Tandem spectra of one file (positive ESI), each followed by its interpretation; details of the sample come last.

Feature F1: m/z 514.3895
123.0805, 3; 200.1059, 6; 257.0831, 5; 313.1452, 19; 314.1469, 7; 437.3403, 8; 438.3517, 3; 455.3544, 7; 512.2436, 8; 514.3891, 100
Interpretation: Ion formula probably C32H52NO4+. Eluted at 8.3 min.

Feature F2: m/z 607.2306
233.0806, 25 <C13H13O4+>; 275.0590, 10; 275.0942, 30; 281.0780, 90 <C15H14NaO4+>; 282.0822, 15; 299.0919, 18 <C17H15O5+>; 335.1227, 11; 349.1419, 100 <C20H22NaO4+>; 350.1472, 24; 367.1552, 37 <C22H23O5+>
Interpretation: Ion formula probably C35H36NaO8+. Eluted at 8.3 min.

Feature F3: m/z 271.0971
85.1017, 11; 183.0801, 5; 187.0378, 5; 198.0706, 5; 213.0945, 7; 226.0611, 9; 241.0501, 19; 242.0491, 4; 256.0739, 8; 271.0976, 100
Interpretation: Ion formula probably C16H15O4+. Eluted at 8.4 min.

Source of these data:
Organism or sample type: Citrus sinensis
Instrument: maXis 4G
Preparation in this study: Ethanol extraction of leaf, budwood and root tissue; LC-MS/MS on a Bruker maXis 4G qTOF; ethanol blanks run on plates.
This injection: material: Roots; health: Sick; extract: ethanol; genotype: rootstock Swingle; setting: orchard grove; disease rating: 4; strain: Valencia scion
Study: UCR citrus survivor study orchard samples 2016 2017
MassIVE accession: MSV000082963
